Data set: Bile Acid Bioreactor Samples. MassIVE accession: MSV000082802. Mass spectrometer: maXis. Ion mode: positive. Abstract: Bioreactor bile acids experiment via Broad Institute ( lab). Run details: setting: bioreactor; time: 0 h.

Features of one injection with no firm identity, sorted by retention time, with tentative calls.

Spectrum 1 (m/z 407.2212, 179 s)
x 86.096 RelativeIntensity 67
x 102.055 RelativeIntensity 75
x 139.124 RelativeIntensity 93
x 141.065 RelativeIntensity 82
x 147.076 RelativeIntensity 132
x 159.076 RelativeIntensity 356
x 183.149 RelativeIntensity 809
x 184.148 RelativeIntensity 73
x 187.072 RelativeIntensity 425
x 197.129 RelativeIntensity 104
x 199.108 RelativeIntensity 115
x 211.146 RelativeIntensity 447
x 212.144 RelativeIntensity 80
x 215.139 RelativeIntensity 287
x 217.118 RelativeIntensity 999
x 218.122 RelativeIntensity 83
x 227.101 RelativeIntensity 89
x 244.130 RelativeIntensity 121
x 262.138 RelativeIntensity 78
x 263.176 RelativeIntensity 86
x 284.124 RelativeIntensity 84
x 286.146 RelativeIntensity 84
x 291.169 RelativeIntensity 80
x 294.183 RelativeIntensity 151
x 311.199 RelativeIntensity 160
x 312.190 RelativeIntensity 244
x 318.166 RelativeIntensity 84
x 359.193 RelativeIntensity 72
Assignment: Fragments with one fitting formula: 139.124 C8H15N2+, 102.055 C4H8NO2+, 86.096 C5H12N+. Tentative formulas, best first: C18H35N2O6S+ (94% of fragment height).

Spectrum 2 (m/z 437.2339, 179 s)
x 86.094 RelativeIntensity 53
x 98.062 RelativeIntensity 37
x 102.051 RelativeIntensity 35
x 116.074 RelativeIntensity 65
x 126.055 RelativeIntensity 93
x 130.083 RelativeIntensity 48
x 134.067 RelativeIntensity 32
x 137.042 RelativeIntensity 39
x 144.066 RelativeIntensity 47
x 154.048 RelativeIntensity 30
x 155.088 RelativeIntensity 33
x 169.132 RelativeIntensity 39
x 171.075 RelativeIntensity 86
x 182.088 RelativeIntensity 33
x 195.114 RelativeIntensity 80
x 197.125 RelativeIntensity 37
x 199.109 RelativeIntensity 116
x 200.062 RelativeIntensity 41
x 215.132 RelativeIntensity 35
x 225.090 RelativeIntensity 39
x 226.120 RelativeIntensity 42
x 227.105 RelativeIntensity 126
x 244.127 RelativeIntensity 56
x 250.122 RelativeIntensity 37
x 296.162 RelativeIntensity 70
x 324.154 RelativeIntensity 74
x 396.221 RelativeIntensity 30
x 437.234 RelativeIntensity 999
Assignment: Ion formula probably C18H38NaO10+. This ion alone may not settle the call.

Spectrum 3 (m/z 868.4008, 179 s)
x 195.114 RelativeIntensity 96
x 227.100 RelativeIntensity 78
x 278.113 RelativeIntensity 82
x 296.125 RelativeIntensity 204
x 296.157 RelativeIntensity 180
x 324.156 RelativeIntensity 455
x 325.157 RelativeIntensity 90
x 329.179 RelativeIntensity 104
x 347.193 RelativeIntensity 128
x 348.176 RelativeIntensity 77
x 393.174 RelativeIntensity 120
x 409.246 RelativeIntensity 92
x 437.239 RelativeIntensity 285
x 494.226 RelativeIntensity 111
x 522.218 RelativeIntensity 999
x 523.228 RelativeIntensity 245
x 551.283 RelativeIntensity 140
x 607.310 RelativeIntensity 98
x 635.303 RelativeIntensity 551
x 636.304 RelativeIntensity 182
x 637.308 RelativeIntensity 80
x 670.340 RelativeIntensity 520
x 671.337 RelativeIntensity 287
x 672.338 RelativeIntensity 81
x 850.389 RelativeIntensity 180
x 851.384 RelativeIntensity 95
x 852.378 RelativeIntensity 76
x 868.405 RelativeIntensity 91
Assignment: Losses from the precursor: H2O to 850.389. Fragments: 850.389 C37H56N9O14+, 195.114 C10H15N2O2+. Ion formula probably C37H58N9O15+. Confidence 0.79.

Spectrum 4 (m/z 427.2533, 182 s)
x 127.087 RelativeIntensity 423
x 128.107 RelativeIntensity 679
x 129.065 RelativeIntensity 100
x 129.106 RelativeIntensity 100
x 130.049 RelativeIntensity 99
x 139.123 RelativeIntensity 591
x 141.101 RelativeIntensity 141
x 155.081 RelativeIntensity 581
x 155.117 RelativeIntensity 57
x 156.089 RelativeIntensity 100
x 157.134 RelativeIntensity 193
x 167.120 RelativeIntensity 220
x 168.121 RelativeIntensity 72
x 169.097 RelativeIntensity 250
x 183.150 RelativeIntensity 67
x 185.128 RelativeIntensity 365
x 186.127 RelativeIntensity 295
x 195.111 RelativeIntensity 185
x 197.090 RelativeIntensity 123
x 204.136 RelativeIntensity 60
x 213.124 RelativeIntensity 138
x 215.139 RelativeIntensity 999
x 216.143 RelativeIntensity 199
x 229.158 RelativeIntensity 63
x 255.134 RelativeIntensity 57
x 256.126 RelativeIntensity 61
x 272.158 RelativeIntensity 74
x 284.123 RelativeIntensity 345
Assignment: Ion C20H35N4O6+, likely [M+H]+ of C20H34N4O6; structure open. This scan alone may not settle the call. Confidence 0.72.

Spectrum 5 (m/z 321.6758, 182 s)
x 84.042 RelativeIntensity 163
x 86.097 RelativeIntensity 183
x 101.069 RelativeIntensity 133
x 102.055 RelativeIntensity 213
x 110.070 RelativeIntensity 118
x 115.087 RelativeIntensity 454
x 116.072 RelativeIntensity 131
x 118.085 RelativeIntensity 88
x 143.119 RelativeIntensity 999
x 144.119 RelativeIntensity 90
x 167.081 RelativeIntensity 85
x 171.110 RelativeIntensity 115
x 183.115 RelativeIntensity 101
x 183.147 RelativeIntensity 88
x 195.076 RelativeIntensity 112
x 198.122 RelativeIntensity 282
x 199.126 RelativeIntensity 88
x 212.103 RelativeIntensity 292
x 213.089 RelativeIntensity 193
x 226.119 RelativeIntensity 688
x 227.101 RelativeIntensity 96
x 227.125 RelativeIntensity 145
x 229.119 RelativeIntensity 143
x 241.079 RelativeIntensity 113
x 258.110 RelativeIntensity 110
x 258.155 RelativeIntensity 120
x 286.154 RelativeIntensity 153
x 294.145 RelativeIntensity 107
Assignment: Fragments with one fitting formula: 118.085 C5H12NO2+, 116.072 C5H10NO2+, 115.087 C5H11N2O+, 102.055 C4H8NO2+, 86.097 C5H12N+.

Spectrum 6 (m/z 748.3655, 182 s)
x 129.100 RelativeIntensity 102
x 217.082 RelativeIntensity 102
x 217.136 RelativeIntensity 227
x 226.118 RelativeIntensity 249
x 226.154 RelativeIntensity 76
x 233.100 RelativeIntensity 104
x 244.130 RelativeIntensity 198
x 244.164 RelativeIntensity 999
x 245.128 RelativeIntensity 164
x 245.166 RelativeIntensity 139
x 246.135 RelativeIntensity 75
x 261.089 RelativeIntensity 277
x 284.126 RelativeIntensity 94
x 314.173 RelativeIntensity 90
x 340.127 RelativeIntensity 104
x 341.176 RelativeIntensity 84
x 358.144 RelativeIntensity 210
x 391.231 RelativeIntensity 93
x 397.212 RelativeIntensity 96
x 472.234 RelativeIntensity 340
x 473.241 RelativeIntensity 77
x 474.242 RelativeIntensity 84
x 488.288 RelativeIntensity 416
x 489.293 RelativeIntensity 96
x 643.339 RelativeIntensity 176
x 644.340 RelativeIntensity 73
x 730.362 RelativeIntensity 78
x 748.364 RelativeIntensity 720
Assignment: Main product ions: 244.164 C11H22N3O3+, 226.118 C10H16N3O3+. [M+H]+ of C35H53N7O9S; probably CSCCC(NC(=O)C(N)CCC(=O)O)C(=O)N1CCCC1C(=O)NC(Cc1ccccc1)C(=O)N1CCCC1C(=O)NC(CCCCN)C(=O)O or a near isomer. Confidence 0.73.
Structure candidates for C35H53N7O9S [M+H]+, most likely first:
  0.73 CSCCC(NC(=O)C(N)CCC(=O)O)C(=O)N1CCCC1C(=O)NC(Cc1ccccc1)C(=O)N1CCCC1C(=O)NC(CCCCN)C(=O)O
  0.27 not listed

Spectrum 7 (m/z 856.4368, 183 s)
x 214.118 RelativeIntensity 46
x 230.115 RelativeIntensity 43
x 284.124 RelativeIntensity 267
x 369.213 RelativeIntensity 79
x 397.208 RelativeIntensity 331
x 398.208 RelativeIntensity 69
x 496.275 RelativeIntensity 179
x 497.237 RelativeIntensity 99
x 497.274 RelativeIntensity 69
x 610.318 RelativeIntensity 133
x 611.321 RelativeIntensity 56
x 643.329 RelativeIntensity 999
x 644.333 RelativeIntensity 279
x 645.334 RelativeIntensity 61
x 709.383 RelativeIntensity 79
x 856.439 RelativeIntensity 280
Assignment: Ion C37H62N9O14+, likely [M+H]+ of C37H61N9O14; structure open. Confidence 0.85.
Structure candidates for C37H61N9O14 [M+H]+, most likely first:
  0.07 CCC(C)C(NC(=O)C(CCC(=O)O)NC(=O)CNC(=O)C1CCCN1C(=O)C(NC(=O)C(N)CC(N)=O)C(C)C)C(=O)NC(C(=O)NC(CCC(=O)O)C(=O)O)C(C)C (in silico)
  0.04 CC(C)CC(NC(=O)C(CCC(=O)O)NC(=O)CNC(=O)C1CCCN1C(=O)C(NC(=O)C(N)CC(N)=O)C(C)C)C(=O)NC(C(=O)NC(CCC(=O)O)C(=O)O)C(C)C (in silico)
  0.89 not listed

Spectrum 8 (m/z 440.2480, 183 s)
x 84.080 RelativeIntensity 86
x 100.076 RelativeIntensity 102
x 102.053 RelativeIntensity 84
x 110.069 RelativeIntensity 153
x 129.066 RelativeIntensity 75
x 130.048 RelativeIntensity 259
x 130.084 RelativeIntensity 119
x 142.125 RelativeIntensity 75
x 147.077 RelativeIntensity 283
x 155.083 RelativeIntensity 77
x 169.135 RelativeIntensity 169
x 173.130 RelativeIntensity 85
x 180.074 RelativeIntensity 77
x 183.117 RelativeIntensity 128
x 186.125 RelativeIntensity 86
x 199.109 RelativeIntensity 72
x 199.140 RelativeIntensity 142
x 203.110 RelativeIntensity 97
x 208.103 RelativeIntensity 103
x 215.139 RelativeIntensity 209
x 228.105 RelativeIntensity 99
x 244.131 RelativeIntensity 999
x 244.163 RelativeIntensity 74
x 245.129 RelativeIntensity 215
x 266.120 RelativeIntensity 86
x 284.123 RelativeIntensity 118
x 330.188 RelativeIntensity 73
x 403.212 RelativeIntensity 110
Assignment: Fragments with one fitting formula: 84.080 C5H10N+.

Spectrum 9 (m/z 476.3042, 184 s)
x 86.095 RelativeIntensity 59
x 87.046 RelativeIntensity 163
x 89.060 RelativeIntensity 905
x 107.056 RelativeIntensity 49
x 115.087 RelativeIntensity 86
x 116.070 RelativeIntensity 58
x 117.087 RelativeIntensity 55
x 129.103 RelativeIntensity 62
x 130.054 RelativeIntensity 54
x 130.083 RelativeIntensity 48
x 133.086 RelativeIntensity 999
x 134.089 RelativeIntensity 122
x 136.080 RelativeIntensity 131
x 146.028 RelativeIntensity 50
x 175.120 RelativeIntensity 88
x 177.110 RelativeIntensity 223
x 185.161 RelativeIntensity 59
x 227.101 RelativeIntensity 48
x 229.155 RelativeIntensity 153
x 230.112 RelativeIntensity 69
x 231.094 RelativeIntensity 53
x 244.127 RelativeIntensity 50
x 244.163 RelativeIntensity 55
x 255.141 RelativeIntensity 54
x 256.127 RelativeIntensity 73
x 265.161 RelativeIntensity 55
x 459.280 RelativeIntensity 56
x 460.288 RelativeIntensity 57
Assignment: Assigned ions: 459.280 C20H43O11+, 133.086 C6H13O3+, 89.060 C4H9O2+. [M+NH4]+ of C20H42O11, probably decaethylene glycol, OCCOCCOCCOCCOCCOCCOCCOCCOCCOCCO. Likely class: Organooxygen compounds. Confidence 0.83.
Structure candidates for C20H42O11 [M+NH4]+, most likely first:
  0.83 decaethylene glycol, OCCOCCOCCOCCOCCOCCOCCOCCOCCOCCO
  0.17 not listed

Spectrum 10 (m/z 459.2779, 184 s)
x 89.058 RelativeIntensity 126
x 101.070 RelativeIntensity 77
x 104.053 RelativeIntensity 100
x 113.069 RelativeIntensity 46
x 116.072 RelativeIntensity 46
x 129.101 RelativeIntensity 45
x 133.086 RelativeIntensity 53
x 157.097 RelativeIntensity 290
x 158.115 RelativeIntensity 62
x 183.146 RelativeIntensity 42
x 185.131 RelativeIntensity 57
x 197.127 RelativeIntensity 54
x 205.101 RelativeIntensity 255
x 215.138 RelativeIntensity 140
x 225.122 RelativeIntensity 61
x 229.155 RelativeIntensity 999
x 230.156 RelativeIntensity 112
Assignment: Ion formula probably C20H43O11+. This scan alone may not settle the call. Some main peaks are unassigned, so the spectrum may be mixed.

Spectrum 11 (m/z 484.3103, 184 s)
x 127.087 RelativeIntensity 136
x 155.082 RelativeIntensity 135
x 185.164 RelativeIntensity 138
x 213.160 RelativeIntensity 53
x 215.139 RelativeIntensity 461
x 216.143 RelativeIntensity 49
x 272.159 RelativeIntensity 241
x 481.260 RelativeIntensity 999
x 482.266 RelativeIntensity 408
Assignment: Main product ions: 215.139 C10H19N2O3+, 185.164 C10H21N2O+. Ion C23H42N5O6+, likely [M+H]+ of C23H41N5O6; structure open. Some main peaks are unassigned, so the spectrum may be mixed.

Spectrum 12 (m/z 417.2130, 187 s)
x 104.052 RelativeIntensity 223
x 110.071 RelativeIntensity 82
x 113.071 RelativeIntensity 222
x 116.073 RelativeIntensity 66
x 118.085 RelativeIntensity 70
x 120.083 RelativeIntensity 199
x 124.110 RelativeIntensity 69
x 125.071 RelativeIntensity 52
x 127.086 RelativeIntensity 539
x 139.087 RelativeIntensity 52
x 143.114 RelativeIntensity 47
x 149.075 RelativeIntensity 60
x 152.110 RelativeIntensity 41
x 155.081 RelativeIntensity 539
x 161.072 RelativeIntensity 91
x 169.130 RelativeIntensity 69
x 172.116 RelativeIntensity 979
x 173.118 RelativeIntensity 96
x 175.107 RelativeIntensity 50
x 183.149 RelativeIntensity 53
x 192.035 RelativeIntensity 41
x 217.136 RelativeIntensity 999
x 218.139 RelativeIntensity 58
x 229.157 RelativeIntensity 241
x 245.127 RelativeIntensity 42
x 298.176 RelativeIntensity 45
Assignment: Ion formula C21H29N4O5+; adduct and structure open. This scan alone may not settle the call.

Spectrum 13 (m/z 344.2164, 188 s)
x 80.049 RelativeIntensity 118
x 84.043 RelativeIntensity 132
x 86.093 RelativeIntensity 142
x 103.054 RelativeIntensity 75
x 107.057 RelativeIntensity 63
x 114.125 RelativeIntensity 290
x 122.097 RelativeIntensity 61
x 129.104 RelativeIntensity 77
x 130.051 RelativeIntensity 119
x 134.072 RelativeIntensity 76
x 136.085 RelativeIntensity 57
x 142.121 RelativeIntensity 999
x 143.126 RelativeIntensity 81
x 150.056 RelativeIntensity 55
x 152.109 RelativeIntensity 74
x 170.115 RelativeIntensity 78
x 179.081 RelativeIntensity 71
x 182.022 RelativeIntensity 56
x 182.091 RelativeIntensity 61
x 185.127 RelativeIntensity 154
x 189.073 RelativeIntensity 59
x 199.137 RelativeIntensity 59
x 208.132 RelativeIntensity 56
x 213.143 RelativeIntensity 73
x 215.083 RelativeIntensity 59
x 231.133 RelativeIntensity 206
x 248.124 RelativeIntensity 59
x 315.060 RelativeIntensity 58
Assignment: Ion formula probably C16H30N3O5+. This scan alone may not settle the call. Confidence 0.81.

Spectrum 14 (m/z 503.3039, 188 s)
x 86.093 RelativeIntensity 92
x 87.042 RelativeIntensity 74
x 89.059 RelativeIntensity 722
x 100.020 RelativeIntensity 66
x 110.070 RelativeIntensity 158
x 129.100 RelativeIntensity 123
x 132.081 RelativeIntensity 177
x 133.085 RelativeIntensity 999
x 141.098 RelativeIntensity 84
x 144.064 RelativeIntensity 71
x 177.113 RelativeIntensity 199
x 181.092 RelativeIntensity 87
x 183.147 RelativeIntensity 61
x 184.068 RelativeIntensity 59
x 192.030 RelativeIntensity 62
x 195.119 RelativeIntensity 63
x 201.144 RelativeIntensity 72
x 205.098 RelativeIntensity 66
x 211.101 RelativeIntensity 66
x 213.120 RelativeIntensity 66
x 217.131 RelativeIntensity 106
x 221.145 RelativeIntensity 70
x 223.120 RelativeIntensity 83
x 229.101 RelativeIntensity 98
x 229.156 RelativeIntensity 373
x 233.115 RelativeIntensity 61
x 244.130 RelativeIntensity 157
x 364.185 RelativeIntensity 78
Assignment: Main product ions: 133.085 C6H13O3+, 89.059 C4H9O2+. [M+H]+ of C22H46O12, probably undecaethylene glycol, OCCOCCOCCOCCOCCOCCOCCOCCOCCOCCOCCO. Likely class: Organooxygen compounds. Confidence 0.83.
Structure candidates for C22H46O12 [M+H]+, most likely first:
  0.83 undecaethylene glycol, OCCOCCOCCOCCOCCOCCOCCOCCOCCOCCOCCO
  0.17 not listed

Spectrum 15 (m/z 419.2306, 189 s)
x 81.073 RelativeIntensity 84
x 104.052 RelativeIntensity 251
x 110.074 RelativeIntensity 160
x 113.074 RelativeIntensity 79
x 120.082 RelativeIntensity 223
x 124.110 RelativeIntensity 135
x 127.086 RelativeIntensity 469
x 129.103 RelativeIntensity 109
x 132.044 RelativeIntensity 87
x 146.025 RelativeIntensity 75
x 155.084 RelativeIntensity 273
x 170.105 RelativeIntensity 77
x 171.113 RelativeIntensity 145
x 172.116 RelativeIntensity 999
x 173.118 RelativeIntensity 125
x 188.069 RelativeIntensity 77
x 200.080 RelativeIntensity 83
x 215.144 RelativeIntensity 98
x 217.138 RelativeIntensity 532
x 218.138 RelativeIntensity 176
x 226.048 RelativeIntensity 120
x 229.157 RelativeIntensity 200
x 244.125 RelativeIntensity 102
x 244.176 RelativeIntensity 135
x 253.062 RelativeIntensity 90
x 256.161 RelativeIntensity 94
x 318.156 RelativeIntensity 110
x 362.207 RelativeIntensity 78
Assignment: Ion C18H35N4O5S+, likely [M+H]+ of C18H34N4O5S; structure open. This scan alone may not settle the call. Confidence 0.90.
Structure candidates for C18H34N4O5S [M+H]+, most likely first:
  0.06 CSCCC(N)C(=O)NC(CC(C)C)C(=O)NCC(=O)NC(C(=O)O)C(C)C (in silico)
  0.04 CCC(C)C(NC(=O)C(N)CCSC)C(=O)NCC(=O)NC(C(=O)O)C(C)C (in silico)
  0.90 not listed

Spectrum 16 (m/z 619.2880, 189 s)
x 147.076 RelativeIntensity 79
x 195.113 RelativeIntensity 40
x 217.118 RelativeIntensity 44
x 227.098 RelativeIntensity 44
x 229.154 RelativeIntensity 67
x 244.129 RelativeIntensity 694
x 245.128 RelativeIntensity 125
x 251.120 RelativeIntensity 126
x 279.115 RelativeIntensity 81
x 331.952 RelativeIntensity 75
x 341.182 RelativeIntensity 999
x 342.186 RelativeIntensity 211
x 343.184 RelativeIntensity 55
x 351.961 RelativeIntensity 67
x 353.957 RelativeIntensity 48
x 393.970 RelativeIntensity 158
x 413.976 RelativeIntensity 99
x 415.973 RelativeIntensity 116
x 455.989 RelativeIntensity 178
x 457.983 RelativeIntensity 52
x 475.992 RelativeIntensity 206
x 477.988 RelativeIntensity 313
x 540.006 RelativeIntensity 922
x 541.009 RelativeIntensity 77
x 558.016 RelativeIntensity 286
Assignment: Fragments: 245.128 C14H17N2O2+, 244.129 C10H18N3O4+, 229.154 C11H21N2O3+, 195.113 C10H15N2O2+, 147.076 C5H11N2O3+. Ion C29H43N6O7S+, likely [M+H]+ of C29H42N6O7S; structure open. Some main peaks are unassigned, so the spectrum may be mixed.

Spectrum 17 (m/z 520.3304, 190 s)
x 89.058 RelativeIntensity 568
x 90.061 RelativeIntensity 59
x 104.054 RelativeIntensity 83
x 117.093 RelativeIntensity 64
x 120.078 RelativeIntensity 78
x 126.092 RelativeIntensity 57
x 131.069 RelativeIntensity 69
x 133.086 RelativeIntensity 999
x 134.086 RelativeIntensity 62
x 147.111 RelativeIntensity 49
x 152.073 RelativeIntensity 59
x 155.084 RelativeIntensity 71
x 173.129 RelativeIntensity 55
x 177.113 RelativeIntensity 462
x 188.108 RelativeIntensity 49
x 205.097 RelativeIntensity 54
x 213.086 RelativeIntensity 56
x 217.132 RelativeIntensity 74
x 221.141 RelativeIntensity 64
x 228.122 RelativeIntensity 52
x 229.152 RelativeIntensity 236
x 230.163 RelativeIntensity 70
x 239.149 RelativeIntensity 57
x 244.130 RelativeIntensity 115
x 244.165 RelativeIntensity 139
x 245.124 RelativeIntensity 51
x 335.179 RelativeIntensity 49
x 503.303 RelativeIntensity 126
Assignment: Losses from the precursor: NH3 to 503.303. Main product ions: 503.303 C22H47O12+, 177.113 C8H17O4+, 133.086 C6H13O3+, 89.058 C4H9O2+. [M+NH4]+ of C22H46O12, probably undecaethylene glycol, OCCOCCOCCOCCOCCOCCOCCOCCOCCOCCOCCO. Confidence 0.76.
Structure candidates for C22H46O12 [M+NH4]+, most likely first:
  0.76 undecaethylene glycol, OCCOCCOCCOCCOCCOCCOCCOCCOCCOCCOCCO
  0.24 not listed

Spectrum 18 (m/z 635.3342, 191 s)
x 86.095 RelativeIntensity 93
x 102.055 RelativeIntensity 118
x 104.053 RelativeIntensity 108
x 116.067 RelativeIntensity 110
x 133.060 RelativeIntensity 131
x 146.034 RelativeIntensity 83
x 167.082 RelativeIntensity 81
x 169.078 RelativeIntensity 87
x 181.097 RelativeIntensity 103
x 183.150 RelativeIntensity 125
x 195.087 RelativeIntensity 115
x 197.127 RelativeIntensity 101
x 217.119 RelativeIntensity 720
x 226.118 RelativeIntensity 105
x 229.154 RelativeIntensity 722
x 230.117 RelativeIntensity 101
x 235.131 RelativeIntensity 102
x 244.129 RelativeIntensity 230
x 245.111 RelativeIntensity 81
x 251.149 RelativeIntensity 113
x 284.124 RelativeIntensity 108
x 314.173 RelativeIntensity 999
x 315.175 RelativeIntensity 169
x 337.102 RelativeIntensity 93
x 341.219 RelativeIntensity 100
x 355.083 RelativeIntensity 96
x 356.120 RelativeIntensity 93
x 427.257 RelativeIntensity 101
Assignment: Ion formula probably C30H47N6O9+. This scan alone may not settle the call. Confidence 0.69.

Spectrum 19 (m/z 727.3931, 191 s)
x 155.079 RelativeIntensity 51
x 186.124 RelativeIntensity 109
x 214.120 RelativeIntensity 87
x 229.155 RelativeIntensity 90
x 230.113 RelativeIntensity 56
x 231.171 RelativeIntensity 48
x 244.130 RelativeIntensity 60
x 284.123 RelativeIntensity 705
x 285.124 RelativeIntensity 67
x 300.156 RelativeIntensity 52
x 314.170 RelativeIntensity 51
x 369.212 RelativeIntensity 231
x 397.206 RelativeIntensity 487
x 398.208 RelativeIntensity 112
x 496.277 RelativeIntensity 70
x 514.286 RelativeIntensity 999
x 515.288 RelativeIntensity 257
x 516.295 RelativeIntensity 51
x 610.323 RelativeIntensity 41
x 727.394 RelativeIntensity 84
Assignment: Assigned ions: 231.171 C11H23N2O3+, 229.155 C11H21N2O3+, 214.120 C9H16N3O3+, 186.124 C8H16N3O2+. Ion formula probably C32H55N8O11+. Confidence 0.88.
